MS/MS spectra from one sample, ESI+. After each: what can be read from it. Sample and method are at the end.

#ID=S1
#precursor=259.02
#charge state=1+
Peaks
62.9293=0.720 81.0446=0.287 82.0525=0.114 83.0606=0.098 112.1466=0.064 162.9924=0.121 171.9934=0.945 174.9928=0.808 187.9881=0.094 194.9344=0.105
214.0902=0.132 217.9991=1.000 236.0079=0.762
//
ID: Not annotated. RT 789 s.

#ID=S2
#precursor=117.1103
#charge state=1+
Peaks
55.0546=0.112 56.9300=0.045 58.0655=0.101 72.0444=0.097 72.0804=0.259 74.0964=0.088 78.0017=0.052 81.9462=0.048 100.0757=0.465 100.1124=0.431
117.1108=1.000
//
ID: Unassigned. RT 1036 s.

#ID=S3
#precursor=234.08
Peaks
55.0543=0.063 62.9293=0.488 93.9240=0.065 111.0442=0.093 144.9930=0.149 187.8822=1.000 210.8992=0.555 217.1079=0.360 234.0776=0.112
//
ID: Reads as inorganic or metal-containing ion. RT 1074 s.

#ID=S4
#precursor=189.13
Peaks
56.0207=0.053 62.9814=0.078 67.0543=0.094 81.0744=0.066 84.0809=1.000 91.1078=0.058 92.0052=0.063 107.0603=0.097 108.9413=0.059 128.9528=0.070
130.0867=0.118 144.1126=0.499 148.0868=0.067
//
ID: No annotation. RT 1208 s.

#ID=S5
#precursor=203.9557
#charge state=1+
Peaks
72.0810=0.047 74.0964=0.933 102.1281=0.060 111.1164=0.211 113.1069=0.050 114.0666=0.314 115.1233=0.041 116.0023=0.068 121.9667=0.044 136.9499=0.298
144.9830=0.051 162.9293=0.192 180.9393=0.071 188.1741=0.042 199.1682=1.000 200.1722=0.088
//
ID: No annotation. RT 1250 s.

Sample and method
Organism: Homo sapiens
MS platform: Q Exactive
Sample: material: urine; clinical group: resistant hypertension patients; extract: chloroform/methanol/water (1:3:1); smoking: NonSmoker; method: pHILIC, Q Exactive, positive mode MS/MS
Study: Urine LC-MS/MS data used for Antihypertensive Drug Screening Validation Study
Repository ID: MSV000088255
